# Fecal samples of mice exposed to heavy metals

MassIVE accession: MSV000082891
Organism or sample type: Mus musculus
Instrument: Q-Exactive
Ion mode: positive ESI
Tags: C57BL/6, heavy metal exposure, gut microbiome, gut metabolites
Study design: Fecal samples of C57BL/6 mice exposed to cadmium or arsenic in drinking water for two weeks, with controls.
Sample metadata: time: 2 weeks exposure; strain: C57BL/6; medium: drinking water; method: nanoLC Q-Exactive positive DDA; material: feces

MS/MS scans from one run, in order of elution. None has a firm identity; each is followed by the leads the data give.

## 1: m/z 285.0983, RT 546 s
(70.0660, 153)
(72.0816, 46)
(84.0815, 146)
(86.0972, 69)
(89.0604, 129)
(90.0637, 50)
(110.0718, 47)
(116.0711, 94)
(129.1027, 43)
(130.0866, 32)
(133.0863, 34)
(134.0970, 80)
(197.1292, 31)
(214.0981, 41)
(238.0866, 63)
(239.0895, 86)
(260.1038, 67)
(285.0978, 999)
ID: Candidate ion formulas, none certain: C14H13N4O3+ (score 0.76, explains 80%). The first would be C14H12N4O3 as [M+H]+. If C14H13N4O3+: main product ions: 214.0981 C12H12N3O+, 110.0718 C5H8N3+, 70.0660 C4H8N+.

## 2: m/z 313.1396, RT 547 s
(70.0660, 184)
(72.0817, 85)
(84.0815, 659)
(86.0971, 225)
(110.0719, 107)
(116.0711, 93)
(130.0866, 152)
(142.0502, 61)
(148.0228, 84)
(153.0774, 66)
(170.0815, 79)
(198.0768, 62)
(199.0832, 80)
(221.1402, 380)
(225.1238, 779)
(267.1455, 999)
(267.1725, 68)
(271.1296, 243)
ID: Losses from the precursor: C2H2O to 271.1296. Low-mass fragments fit 142.0502 C6H8NO3+, 116.0711 C5H10NO2+, 86.0971 C5H12N+, 84.0815 C5H10N+, 72.0817 C4H10N+, 70.0660 C4H8N+. Often a marker: 86.0971 (leucine or isoleucine immonium), 84.0815 (lysine or pipecolate immonium), 70.0660 (proline immonium); isomers are possible.

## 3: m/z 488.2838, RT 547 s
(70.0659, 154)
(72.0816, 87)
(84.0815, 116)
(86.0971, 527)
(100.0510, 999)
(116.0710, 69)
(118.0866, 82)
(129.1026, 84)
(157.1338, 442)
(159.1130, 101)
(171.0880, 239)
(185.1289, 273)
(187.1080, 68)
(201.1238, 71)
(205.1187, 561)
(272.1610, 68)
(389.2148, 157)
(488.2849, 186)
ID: Low-mass fragments fit 171.0880 C6H11N4O2+, 118.0866 C5H12NO2+, 116.0710 C5H10NO2+, 86.0971 C5H12N+, 84.0815 C5H10N+, 72.0816 C4H10N+, 70.0659 C4H8N+. Often a marker: 86.0971 (leucine or isoleucine immonium), 70.0659 (proline immonium); isomers are possible.

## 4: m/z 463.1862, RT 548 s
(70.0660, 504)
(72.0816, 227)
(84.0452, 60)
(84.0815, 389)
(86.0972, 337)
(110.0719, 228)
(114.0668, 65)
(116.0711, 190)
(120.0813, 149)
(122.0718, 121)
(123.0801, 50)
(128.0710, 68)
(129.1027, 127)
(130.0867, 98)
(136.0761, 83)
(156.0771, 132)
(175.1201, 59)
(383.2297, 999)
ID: Losses from the precursor: SO3 to 383.2297. Low-mass fragments fit 156.0771 C6H10N3O2+, 120.0813 C8H10N+, 116.0711 C5H10NO2+, 86.0972 C5H12N+, 84.0815 C5H10N+, 84.0452 C4H6NO+, 72.0816 C4H10N+, 70.0660 C4H8N+. Often a marker: 86.0972 (leucine or isoleucine immonium), 84.0815 (lysine or pipecolate immonium), 70.0660 (proline immonium); isomers are possible. Candidate ion formulas, none certain: C18H31N4O8S+ (score 0.08, explains 100%).

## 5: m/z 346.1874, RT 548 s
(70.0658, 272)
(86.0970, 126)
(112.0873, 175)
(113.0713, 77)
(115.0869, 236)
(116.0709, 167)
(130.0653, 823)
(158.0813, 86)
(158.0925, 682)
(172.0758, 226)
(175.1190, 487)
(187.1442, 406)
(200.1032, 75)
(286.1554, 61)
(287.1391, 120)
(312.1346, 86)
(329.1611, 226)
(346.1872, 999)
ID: C17H24N5O3+; most likely C17H23N5O3 as [M+H]+. No structure assigned.
Structure candidates for C17H23N5O3 [M+H]+, most likely first: N=C(N)NCCCC(NC(=O)CCc1c[nH]c2ccccc12)C(=O)O (in silico) (19%); not listed (81%)
Peak assignments: 70.0658: C4H8N+; 86.0970: C5H12N+; 112.0873: C5H10N3+; 113.0713: C5H9N2O+; 115.0869: C5H11N2O+; 116.0709: C5H10NO2+; 130.0653: C9H8N+; 158.0813: C7H12NO3+; 158.0925: C6H12N3O2+; 172.0758: C11H10NO+; 175.1190: C6H15N4O2+; 187.1442: C9H19N2O2+; 200.1032: C8H14N3O3+; 286.1554: C16H20N3O2+ (CH4N2O lost); 329.1611: C17H21N4O3+ (NH3 lost); 346.1872: C17H24N5O3+ precursor

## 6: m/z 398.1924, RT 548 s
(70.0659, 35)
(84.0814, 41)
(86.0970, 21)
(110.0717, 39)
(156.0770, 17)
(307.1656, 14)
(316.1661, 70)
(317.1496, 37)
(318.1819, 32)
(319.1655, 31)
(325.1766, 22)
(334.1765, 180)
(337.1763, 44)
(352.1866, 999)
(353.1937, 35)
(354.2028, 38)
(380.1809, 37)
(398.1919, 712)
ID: Ion formula probably C18H28N3O7+.
Peak assignments: 84.0814: C5H10N+; 316.1661: C17H22N3O3+ (CH6O4 lost); 334.1765: C17H24N3O4+ (CH2O2 + H2O lost); 337.1763: C17H25N2O5+ (CH3NO2 lost); 352.1866: C17H26N3O5+ (CH2O2 lost); 398.1919: C18H28N3O7+ precursor

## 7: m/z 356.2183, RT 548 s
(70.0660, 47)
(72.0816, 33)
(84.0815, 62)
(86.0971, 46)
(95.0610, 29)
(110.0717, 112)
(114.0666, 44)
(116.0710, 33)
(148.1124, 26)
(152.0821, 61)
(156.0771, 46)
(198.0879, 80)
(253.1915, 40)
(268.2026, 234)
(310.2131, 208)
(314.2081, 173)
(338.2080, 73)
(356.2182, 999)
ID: [M+H]+ of C17H29N3O5; best candidate, uncertain: N(alpha)-acetyl-N(tele)-(1,4-dihydroxynonan-3-yl)-histidine, CCCCCC(O)C(CCO)n1cnc(CC(NC(C)=O)C(=O)O)c1. Class: Carboxylic acids and derivatives.
Structure candidates for C17H29N3O5 [M+H]+, most likely first: N(alpha)-acetyl-N(tele)-(1,4-dihydroxynonan-3-yl)-histidine, CCCCCC(O)C(CCO)n1cnc(CC(NC(C)=O)C(=O)O)c1 (56%); not listed (44%)
Peak assignments: 70.0660: C4H8N+; 72.0816: C4H10N+; 84.0815: C5H10N+; 86.0971: C5H12N+; 95.0610: C5H7N2+; 110.0717: C5H8N3+; 114.0666: C4H8N3O+; 116.0710: C5H10NO2+; 148.1124: C10H14N+; 152.0821: C7H10N3O+; 156.0771: C6H10N3O2+; 198.0879: C8H12N3O3+; 253.1915: C14H25N2O2+; 268.2026: C14H26N3O2+ (C3H4O3 lost); 310.2131: C16H28N3O3+ (CH2O2 lost); 314.2081: C15H28N3O4+ (C2H2O lost); 338.2080: C17H28N3O4+ (H2O lost); 356.2182: C17H30N3O5+ precursor

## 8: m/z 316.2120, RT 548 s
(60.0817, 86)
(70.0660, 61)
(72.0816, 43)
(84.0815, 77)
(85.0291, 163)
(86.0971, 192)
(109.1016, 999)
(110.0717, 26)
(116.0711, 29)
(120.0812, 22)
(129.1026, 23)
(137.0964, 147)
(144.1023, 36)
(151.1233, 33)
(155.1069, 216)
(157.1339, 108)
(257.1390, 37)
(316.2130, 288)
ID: Tentatively the lipid CAR 9:1;O (C16H29NO5, [M+H]+).
Peak assignments: 60.0817: C3H10N+; 70.0660: C4H8N+; 72.0816: C4H10N+; 84.0815: C5H10N+; 85.0291: C4H5O2+; 86.0971: C5H12N+; 109.1016: C8H13+; 137.0964: C9H13O+; 155.1069: C9H15O2+; 316.2130: C16H30NO5+ precursor

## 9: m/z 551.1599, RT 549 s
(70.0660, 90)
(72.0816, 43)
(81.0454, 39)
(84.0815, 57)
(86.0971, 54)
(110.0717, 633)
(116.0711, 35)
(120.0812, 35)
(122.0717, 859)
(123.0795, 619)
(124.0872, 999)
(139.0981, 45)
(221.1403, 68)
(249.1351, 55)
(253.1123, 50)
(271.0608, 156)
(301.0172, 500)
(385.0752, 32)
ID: Low-mass fragments fit 124.0872 C6H10N3+, 122.0717 C6H8N3+, 86.0971 C5H12N+, 84.0815 C5H10N+, 70.0660 C4H8N+.

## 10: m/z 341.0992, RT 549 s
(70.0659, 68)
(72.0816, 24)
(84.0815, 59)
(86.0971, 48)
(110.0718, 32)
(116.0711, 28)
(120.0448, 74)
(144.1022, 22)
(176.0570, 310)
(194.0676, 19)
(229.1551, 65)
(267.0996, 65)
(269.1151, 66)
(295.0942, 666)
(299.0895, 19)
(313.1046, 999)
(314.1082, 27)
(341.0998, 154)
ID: [M+H]+ of C15H12N6O4; best candidate, uncertain: Nc1nc2ncc(CN(C=O)c3ccc(C(=O)O)cc3)nc2c(=O)[nH]1.
Structure candidates for C15H12N6O4 [M+H]+, most likely first: Nc1nc2ncc(CN(C=O)c3ccc(C(=O)O)cc3)nc2c(=O)[nH]1 (54%); Nc1nc2ncc(CNc3ccc(C(=O)C(=O)O)cc3)nc2c(=O)[nH]1 (5%); not listed (41%)
Peak assignments: 120.0448: C7H6NO+; 176.0570: C7H6N5O+; 267.0996: C13H11N6O+ (C2H2O3 lost); 269.1151: C13H13N6O+ (C2O3 lost); 295.0942: C14H11N6O2+ (CH2O2 lost); 313.1046: C14H13N6O3+ (CO lost); 341.0998: C15H13N6O4+ precursor

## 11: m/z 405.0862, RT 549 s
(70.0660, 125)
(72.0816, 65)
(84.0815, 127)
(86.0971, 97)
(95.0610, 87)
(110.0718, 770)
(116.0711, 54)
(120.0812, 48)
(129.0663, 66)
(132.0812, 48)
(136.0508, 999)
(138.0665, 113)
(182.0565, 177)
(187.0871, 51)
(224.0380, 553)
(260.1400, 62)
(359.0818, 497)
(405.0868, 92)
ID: Losses from the precursor: CH2O2 to 359.0818. Low-mass fragments fit 138.0665 C6H8N3O+, 129.0663 C5H9N2O2+, 116.0711 C5H10NO2+, 95.0610 C5H7N2+, 86.0971 C5H12N+, 84.0815 C5H10N+, 72.0816 C4H10N+, 70.0660 C4H8N+. Candidate ion formulas, none certain: C17H17N4O6S+ (score 0.21, explains 97%).

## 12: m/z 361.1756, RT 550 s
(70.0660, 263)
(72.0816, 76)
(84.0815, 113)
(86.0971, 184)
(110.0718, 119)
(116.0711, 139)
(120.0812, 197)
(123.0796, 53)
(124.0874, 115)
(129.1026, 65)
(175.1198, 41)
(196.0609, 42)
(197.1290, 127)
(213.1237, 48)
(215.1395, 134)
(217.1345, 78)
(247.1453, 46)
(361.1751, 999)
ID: Low-mass fragments fit 124.0874 C6H10N3+, 120.0812 C8H10N+, 116.0711 C5H10NO2+, 86.0971 C5H12N+, 84.0815 C5H10N+, 72.0816 C4H10N+, 70.0660 C4H8N+. Often a marker: 120.0812 (phenylalanine immonium), 86.0971 (leucine or isoleucine immonium), 84.0815 (lysine or pipecolate immonium); isomers are possible.

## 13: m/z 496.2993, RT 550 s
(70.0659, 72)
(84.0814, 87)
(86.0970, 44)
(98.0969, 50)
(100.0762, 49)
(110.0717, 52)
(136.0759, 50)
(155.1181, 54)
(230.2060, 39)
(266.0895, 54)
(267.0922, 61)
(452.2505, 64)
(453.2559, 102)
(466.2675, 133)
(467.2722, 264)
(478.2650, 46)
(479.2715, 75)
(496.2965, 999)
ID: Low-mass fragments fit 100.0762 C5H10NO+, 98.0969 C6H12N+, 86.0970 C5H12N+, 84.0814 C5H10N+, 70.0659 C4H8N+. Often a marker: 86.0970 (leucine or isoleucine immonium), 84.0814 (lysine or pipecolate immonium), 70.0659 (proline immonium); isomers are possible.

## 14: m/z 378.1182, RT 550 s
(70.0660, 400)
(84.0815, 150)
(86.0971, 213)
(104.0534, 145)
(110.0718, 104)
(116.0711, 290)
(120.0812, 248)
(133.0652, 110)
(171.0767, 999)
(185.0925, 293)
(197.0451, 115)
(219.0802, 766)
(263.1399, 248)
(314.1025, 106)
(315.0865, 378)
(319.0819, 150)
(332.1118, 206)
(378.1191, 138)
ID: Losses from the precursor: CH2O2 + H2O to 314.1025. Low-mass fragments fit 171.0767 C7H11N2O3+, 120.0812 C8H10N+, 116.0711 C5H10NO2+, 86.0971 C5H12N+, 84.0815 C5H10N+, 70.0660 C4H8N+. Often a marker: 120.0812 (phenylalanine immonium), 86.0971 (leucine or isoleucine immonium), 84.0815 (lysine or pipecolate immonium); isomers are possible.

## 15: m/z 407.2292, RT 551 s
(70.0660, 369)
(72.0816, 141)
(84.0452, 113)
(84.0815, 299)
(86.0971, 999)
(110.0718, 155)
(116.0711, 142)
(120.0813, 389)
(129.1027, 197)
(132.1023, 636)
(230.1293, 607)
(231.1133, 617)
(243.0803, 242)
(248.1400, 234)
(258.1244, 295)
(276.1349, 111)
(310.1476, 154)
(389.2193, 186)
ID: Losses from the precursor: H2O to 389.2193. Low-mass fragments fit 120.0813 C8H10N+, 116.0711 C5H10NO2+, 86.0971 C5H12N+, 84.0815 C5H10N+, 84.0452 C4H6NO+, 72.0816 C4H10N+, 70.0660 C4H8N+. Often a marker: 120.0813 (phenylalanine immonium), 86.0971 (leucine or isoleucine immonium), 84.0815 (lysine or pipecolate immonium); isomers are possible. Candidate ion formulas, none certain: C20H31N4O5+ (score 0.46, explains 91%).

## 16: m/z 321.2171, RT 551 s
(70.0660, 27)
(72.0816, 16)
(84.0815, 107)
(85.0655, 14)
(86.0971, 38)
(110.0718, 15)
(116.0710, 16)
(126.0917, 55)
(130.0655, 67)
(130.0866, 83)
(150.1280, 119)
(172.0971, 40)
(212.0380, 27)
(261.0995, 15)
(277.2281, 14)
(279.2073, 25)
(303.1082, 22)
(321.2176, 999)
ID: Losses from the precursor: C2H2O to 279.2073, CO2 to 277.2281. Candidate ion formulas, none certain: C18H29N2O3+ (score 0.88, explains 84%). The first would be C18H28N2O3 as [M+H]+. If C18H29N2O3+: assigned ions: 279.2073 C16H27N2O2+, 277.2281 C17H29N2O+, 172.0971 C8H14NO3+, 150.1280 C10H16N+, 130.0866 C6H12NO2+, 130.0655 C9H8N+, 126.0917 C7H12NO+, 116.0710 C5H10NO2+, 86.0971 C5H12N+, 85.0655 C5H9O+, 84.0815 C5H10N+, 72.0816 C4H10N+, 70.0660 C4H8N+.

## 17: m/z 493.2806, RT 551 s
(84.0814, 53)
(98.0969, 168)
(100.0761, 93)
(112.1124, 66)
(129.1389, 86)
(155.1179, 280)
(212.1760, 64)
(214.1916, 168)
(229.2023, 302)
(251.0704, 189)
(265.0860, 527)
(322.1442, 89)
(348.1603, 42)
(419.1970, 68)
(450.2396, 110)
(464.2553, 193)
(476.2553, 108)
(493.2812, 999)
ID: Tentatively O=C1C2c3cc(ccc3OC2c2ccc(O)cc2)C2CC(O)=NCCCN1CCCCNCCCN2 or a related isomer (C28H36N4O4, [M+H]+). Class: 2-arylbenzofuran flavonoids.
Structure candidates for C28H36N4O4 [M+H]+, most likely first: O=C1C2c3cc(ccc3OC2c2ccc(O)cc2)C2CC(O)=NCCCN1CCCCNCCCN2 (35%); O=C1CC2NCCCNCCCCN(CCCN1)C(=O)C=Cc1ccc(O)c(c1)Oc1ccc2cc1 (12%); O=C1CC2NCCCNCCCCN(CCCN1)C(=O)C1c3c(cccc32)OC1c1ccc(O)cc1 (11%); O=C1CC2NCCCCNCCCN(CCCN1)C(=O)C1c3cc2ccc3OC1c1ccc(O)cc1 (6%); not listed (36%)
Peak assignments: 84.0814: C5H10N+; 98.0969: C6H12N+; 100.0761: C5H10NO+; 112.1124: C7H14N+; 129.1389: C7H17N2+; 155.1179: C8H15N2O+; 212.1760: C11H22N3O+; 214.1916: C11H24N3O+; 229.2023: C11H25N4O+; 251.0704: C16H11O3+; 322.1442: C20H20NO3+; 348.1603: C22H22NO3+; 419.1970: C25H27N2O4+ (C3H10N2 lost); 450.2396: C26H32N3O4+ (C2H5N lost); 464.2553: C27H34N3O4+ (CH3N lost); 476.2553: C28H34N3O4+ (NH3 lost); 493.2812: C28H37N4O4+ precursor

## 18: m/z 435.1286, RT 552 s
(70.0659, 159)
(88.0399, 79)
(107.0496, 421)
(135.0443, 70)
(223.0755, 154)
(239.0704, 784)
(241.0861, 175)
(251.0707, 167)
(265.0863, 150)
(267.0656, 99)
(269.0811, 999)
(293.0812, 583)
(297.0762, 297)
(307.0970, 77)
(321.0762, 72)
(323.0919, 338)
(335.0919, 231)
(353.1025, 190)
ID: Low-mass fragments fit 88.0399 C3H6NO2+, 70.0659 C4H8N+. Often a marker: 70.0659 (proline immonium); isomers are possible. Candidate ion formulas, none certain: C15H24N4O9P+ (score 0.19, explains 100%).

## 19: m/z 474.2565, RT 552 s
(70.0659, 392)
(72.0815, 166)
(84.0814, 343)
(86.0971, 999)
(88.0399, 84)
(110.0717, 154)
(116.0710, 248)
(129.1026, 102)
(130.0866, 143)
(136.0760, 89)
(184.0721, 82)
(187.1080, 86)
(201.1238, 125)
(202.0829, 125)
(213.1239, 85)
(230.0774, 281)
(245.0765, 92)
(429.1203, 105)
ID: Ion formula probably C20H36N5O8+. A better scan would help confirm this.
Peak assignments: 70.0659: C4H8N+; 72.0815: C4H10N+; 84.0814: C5H10N+; 86.0971: C5H12N+; 88.0399: C3H6NO2+; 110.0717: C5H8N3+; 116.0710: C5H10NO2+; 129.1026: C6H13N2O+; 130.0866: C6H12NO2+; 136.0760: C8H10NO+; 184.0721: C7H10N3O3+; 187.1080: C8H15N2O3+; 201.1238: C9H17N2O3+; 202.0829: C7H12N3O4+; 213.1239: C10H17N2O3+; 230.0774: C8H12N3O5+

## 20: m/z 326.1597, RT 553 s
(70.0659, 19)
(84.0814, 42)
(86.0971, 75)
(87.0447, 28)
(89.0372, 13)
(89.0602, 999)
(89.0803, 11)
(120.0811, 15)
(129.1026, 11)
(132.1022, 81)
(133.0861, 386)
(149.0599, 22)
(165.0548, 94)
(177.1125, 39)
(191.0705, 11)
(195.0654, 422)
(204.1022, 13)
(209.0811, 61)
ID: Ion formula probably C16H24NO6+. A better scan would help confirm this.
Peak assignments: 84.0814: C5H10N+; 86.0971: C5H12N+; 89.0602: C4H9O2+; 132.1022: C6H14NO2+; 133.0861: C6H13O3+; 165.0548: C9H9O3+; 195.0654: C10H11O4+; 209.0811: C11H13O4+

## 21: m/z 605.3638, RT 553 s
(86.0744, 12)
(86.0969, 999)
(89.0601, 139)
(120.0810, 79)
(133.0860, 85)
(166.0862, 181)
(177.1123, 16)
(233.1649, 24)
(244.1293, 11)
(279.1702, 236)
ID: Low-mass fragments fit 120.0810 C8H10N+, 89.0601 C4H9O2+, 86.0969 C5H12N+. Often a marker: 86.0969 (leucine or isoleucine immonium); isomers are possible.

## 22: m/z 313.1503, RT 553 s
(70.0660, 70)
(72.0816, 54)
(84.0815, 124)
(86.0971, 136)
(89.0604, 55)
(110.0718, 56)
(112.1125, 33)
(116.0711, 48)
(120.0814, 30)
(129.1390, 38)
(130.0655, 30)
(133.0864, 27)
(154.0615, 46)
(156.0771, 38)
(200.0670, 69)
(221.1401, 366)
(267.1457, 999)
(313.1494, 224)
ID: Ion formula probably C13H21N4O5+. Class: Carboxylic acids and derivatives.
Peak assignments: 70.0660: C4H8N+; 72.0816: C4H10N+; 84.0815: C5H10N+; 86.0971: C5H12N+; 89.0604: C4H9O2+; 110.0718: C5H8N3+; 116.0711: C5H10NO2+; 154.0615: C6H8N3O2+; 200.0670: C7H10N3O4+; 267.1457: C12H19N4O3+ (CH2O2 lost); 313.1494: C13H21N4O5+ precursor

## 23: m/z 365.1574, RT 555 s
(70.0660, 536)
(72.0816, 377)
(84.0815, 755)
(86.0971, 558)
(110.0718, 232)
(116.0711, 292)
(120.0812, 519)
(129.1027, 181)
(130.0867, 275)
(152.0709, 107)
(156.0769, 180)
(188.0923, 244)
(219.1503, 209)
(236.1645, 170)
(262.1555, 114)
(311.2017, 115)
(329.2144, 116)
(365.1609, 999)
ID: Low-mass fragments fit 156.0769 C6H10N3O2+, 120.0812 C8H10N+, 116.0711 C5H10NO2+, 86.0971 C5H12N+, 84.0815 C5H10N+, 72.0816 C4H10N+, 70.0660 C4H8N+. Often a marker: 120.0812 (phenylalanine immonium), 86.0971 (leucine or isoleucine immonium), 84.0815 (lysine or pipecolate immonium); isomers are possible. Candidate ion formulas, none certain: C15H21N6O5+ (score 0.21, explains 93%).

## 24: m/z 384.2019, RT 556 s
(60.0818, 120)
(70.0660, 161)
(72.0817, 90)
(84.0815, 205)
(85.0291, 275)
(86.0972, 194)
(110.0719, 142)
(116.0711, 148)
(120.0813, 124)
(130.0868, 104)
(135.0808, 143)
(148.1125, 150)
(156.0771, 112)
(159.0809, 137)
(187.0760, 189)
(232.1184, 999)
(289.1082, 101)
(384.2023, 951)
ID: C19H30NO7+; most likely C19H29NO7 as [M+H]+. No structure assigned. Class: Fatty Acyls.
Peak assignments: 60.0818: C3H10N+; 70.0660: C4H8N+; 72.0817: C4H10N+; 84.0815: C5H10N+; 85.0291: C4H5O2+; 86.0972: C5H12N+; 116.0711: C5H10NO2+; 120.0813: C8H10N+; 130.0868: C6H12NO2+; 135.0808: C9H11O+; 148.1125: C10H14N+; 159.0809: C11H11O+; 187.0760: C12H11O2+; 232.1184: C10H18NO5+; 289.1082: C16H17O5+ (C3H13NO2 lost); 384.2023: C19H30NO7+ precursor

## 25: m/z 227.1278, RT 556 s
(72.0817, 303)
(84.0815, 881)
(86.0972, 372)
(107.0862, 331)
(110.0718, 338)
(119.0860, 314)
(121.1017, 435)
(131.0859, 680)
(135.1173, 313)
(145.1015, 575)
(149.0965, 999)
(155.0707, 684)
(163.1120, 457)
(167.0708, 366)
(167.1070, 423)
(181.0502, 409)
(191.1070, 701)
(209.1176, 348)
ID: Losses from the precursor: H2O to 209.1176, 2 H2O to 191.1070, C2H4O2 to 167.1070, CH2O2 + H2O to 163.1120. Low-mass fragments fit 135.1173 C10H15+, 121.1017 C9H13+, 119.0860 C9H11+, 107.0862 C8H11+, 86.0972 C5H12N+, 84.0815 C5H10N+, 72.0817 C4H10N+. Often a marker: 86.0972 (leucine or isoleucine immonium), 84.0815 (lysine or pipecolate immonium); isomers are possible.
